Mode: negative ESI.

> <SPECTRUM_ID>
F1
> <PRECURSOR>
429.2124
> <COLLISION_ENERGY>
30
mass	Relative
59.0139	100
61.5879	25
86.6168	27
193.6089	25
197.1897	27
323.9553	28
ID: Ion formula probably C21H33O9-. This scan alone may not settle the call. The spectrum may be mixed. tR 5.9 min.

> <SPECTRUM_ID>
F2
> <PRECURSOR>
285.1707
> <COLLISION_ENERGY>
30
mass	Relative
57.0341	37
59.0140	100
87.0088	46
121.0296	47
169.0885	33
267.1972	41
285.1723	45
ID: Ion formula probably C15H25O5-. The spectrum may be mixed. tR 5.9 min.
Peak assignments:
m/z 57.0341 C3H5O-
m/z 59.0140 C2H3O2-
m/z 87.0088 C3H3O3-
m/z 121.0296 C7H5O2-
m/z 285.1723 precursor

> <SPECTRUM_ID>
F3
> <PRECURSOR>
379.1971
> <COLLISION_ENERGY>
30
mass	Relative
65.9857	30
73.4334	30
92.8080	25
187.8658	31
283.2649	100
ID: Ion formula probably C17H31O9-. This ion alone may not settle the call. Some main peaks are unassigned, so the spectrum may be mixed. tR 5.9 min.

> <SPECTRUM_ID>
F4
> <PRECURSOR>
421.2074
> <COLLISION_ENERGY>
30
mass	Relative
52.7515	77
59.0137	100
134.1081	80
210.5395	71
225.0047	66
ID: Ion formula probably C19H33O10-. This scan alone may not settle the call. Some main peaks are unassigned, so the spectrum may be mixed. The spectrum may be mixed. tR 5.9 min.

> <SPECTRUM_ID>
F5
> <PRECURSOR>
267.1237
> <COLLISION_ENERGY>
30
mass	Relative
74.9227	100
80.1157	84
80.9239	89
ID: Ion formula probably C14H19O5-. This ion alone may not settle the call. The spectrum may be mixed. tR 5.9 min.

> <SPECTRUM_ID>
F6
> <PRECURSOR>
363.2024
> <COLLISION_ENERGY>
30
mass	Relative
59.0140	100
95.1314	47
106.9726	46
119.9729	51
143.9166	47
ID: The ion is C17H31O8-. This scan alone may not settle the call. Some main peaks are unassigned, so the spectrum may be mixed. tR 5.9 min.

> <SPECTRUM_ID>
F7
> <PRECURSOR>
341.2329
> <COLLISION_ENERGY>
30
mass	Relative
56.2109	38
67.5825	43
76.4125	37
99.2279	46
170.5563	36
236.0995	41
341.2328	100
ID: The ion is C19H33O5-. This scan alone may not settle the call. Some main peaks are unassigned, so the spectrum may be mixed. The spectrum may be mixed. tR 5.9 min.

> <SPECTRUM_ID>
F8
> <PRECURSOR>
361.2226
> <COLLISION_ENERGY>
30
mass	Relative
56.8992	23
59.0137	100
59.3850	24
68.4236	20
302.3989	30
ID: The ion is C18H33O7-. This scan alone may not settle the call. The spectrum may be mixed. tR 5.9 min.
Peak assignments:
m/z 59.0137 C2H3O2-

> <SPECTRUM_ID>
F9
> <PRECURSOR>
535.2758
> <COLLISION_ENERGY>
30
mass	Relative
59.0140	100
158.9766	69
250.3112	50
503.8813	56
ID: Ion formula probably C25H43O12-. This ion alone may not settle the call. Some main peaks are unassigned, so the spectrum may be mixed. tR 5.9 min.

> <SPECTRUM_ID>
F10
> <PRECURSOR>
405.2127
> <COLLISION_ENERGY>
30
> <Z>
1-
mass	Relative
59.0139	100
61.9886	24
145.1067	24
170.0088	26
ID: Ion formula probably C19H33O9-. This scan alone may not settle the call. The spectrum may be mixed. tR 5.9 min.
Peak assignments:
m/z 59.0139 C2H3O2-

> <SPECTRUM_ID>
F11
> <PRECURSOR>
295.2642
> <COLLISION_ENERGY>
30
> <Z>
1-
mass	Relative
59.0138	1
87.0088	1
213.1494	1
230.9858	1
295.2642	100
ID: Ion formula probably C19H35O2-. This scan alone may not settle the call. tR 5.9 min.

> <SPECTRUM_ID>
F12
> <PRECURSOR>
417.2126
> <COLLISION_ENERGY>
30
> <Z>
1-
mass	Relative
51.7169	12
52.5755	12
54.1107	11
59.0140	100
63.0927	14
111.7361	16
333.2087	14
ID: Ion formula probably C20H33O9-. The spectrum may be mixed. tR 5.9 min.
Peak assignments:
m/z 59.0140 C2H3O2-

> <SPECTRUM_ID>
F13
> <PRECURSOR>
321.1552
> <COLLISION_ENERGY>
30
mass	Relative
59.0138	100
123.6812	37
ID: The ion is C14H25O8-. This scan alone may not settle the call. tR 5.9 min.
Peak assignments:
m/z 59.0138 C2H3O2-

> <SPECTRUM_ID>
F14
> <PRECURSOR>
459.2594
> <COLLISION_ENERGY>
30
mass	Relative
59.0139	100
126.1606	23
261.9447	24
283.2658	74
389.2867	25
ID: Ion formula probably C23H39O9-. This ion alone may not settle the call. The spectrum may be mixed. tR 5.9 min.

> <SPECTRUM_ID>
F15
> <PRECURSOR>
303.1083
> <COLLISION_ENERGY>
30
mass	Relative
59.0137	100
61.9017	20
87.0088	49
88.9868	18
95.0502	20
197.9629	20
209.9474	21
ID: Ion formula probably C13H19O8-. The spectrum may be mixed. tR 5.9 min.
Peak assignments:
m/z 59.0137 C2H3O2-
m/z 87.0088 C3H3O3-
m/z 95.0502 C6H7O-

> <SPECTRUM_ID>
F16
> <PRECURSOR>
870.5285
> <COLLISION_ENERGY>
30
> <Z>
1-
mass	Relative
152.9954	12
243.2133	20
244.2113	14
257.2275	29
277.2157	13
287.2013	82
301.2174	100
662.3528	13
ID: Ion formula probably C49H77NO10P-. tR 5.9 min.
Peak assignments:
m/z 152.9954 C3H6O5P-
m/z 257.2275 C19H29-
m/z 287.2013 C19H27O2-
m/z 301.2174 C20H29O2-

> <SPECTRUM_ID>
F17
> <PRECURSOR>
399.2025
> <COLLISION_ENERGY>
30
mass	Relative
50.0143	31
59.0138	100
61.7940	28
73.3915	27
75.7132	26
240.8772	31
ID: Ion formula probably C20H31O8-. This scan alone may not settle the call. Some main peaks are unassigned, so the spectrum may be mixed. The spectrum may be mixed. tR 5.9 min.

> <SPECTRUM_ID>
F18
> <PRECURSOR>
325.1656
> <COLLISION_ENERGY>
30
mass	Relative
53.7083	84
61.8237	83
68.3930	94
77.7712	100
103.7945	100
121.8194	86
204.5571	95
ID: Ion formula probably C17H25O6-. This ion alone may not settle the call. The spectrum may be mixed. tR 5.9 min.

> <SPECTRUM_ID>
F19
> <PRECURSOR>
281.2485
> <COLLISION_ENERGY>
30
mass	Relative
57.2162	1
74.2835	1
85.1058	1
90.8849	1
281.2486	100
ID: Ion formula probably C18H33O2-. This scan alone may not settle the call. tR 5.9 min.

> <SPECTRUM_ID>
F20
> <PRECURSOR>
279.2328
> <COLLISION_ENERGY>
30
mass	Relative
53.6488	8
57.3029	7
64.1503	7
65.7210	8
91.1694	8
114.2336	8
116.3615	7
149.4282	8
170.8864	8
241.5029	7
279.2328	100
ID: Ion formula probably C18H31O2-. This scan alone may not settle the call. tR 5.9 min.

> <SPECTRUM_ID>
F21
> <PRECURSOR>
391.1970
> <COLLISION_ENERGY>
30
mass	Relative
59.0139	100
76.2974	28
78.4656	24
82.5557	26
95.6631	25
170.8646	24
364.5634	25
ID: Ion formula probably C18H31O9-. This scan alone may not settle the call. Some main peaks are unassigned, so the spectrum may be mixed. tR 5.9 min.

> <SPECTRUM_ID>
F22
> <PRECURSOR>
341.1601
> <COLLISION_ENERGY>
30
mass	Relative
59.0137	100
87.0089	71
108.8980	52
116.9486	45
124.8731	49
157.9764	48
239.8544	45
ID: Ion formula probably C17H25O7-. The spectrum may be mixed. tR 5.9 min.

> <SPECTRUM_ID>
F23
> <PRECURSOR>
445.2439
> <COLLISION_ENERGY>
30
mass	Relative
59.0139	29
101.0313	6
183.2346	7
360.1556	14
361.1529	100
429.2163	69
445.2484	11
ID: Ion formula probably C22H37O9-. This scan alone may not settle the call. The spectrum may be mixed. tR 5.9 min.

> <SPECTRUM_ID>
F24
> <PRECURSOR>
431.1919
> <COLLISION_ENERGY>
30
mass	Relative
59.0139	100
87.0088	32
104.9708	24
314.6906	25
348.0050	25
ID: Ion formula probably C20H31O10-. The spectrum may be mixed. tR 5.9 min.
Peak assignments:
m/z 59.0139 C2H3O2-
m/z 87.0088 C3H3O3-

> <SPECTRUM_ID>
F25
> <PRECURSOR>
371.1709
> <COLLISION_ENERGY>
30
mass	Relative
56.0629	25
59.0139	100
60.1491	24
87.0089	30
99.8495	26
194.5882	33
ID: The ion is C18H27O8-. The spectrum may be mixed. tR 5.9 min.
Peak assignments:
m/z 59.0139 C2H3O2-
m/z 87.0089 C3H3O3-

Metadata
Organism: Caenorhabditis elegans
Mass spectrometer: Thermo Orbitrap ID-X Tribrid
Study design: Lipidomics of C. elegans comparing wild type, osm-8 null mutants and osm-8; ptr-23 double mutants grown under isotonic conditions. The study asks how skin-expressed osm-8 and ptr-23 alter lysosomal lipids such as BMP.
This injection: medium: NGM plates with OP50, 51 mM NaCl; method: negative mode lipidomics, C18; material: whole worms (day 1 adults); genotype: osm-8(dr170) mutant; time: day 1 adult
Study: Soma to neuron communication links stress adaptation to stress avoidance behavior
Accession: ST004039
